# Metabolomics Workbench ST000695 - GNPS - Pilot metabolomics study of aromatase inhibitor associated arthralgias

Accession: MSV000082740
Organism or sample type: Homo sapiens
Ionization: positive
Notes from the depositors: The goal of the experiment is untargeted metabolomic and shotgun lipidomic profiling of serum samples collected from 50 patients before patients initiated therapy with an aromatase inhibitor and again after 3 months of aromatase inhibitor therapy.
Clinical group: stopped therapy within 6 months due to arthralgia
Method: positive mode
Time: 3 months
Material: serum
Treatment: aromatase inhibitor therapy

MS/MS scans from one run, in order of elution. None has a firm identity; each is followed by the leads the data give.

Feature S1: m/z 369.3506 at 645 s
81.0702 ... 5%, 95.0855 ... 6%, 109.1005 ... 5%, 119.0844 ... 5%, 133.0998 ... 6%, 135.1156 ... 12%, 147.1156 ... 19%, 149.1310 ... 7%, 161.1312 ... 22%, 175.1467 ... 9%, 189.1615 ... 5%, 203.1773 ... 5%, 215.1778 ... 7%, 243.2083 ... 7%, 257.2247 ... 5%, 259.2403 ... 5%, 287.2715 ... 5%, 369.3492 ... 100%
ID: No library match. No formula scored well. Fragments with one fitting formula: 109.1005 C8H13+, 95.0855 C7H11+, 81.0702 C6H9+.

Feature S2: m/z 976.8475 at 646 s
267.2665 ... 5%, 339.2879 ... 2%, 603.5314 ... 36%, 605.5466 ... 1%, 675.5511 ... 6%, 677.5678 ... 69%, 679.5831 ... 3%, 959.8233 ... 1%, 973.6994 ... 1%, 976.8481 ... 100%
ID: Tentative composition C60H114NO8+.
Peaks:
m/z 603.5314 C39H71O4+
m/z 677.5678 C42H77O6+
m/z 976.8481 precursor

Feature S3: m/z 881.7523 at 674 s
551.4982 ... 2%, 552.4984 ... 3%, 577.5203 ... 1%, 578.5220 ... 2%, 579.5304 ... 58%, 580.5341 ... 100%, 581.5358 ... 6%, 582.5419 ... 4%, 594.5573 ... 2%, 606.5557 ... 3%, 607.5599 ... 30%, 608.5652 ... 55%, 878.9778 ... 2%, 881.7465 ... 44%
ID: Composition C55H102NaO6+; not identified further. This ion alone may not settle the call.

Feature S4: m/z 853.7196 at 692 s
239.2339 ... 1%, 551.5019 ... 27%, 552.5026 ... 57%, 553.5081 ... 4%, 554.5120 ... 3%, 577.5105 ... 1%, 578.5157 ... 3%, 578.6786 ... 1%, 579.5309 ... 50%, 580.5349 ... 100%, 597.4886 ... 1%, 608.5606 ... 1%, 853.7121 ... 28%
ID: Composition C53H98NaO6+; not identified further. This ion alone may not settle the call.

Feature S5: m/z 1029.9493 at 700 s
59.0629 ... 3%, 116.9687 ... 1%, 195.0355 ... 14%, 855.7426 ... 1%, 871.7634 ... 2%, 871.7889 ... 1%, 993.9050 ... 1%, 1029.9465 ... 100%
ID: Composition C65H125N2O6+; not identified further. This ion alone may not settle the call.

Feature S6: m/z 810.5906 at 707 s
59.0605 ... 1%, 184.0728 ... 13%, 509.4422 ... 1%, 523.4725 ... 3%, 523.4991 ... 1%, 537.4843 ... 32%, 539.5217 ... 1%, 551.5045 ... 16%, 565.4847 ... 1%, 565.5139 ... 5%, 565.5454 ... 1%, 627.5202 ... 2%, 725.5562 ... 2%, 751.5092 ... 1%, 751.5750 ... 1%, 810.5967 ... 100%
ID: Tentative composition C46H85NO8P+.
Peaks:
m/z 184.0728 C5H15NO4P+
m/z 523.4725 C33H63O4+
m/z 551.5045 C35H67O4+
m/z 810.5967 precursor

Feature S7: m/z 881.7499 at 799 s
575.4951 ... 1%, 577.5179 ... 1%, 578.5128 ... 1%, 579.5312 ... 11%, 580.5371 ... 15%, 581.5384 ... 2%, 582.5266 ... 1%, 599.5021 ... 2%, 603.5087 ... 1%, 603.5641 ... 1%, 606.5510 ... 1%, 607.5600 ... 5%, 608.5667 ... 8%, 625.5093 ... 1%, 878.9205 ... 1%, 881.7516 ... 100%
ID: Tentative composition C55H102NaO6+. This ion alone may not settle the call.

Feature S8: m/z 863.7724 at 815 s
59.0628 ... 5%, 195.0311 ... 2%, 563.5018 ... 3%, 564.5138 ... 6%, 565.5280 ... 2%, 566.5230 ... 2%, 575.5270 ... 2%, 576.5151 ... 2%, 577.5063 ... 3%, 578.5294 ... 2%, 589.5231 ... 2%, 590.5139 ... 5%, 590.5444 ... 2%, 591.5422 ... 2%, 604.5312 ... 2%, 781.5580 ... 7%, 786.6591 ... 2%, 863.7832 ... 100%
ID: Tentative composition C53H103N2O6+. This ion alone may not settle the call.

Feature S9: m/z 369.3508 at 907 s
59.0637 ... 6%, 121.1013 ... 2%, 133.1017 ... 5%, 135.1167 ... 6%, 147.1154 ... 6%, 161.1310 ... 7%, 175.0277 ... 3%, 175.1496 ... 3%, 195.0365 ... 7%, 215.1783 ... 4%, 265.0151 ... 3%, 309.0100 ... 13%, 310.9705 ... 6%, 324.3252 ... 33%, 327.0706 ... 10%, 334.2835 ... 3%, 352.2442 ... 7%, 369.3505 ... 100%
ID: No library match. No formula scored well. Fragments with one fitting formula: 135.1167 C10H15+, 133.1017 C10H13+, 121.1013 C9H13+.
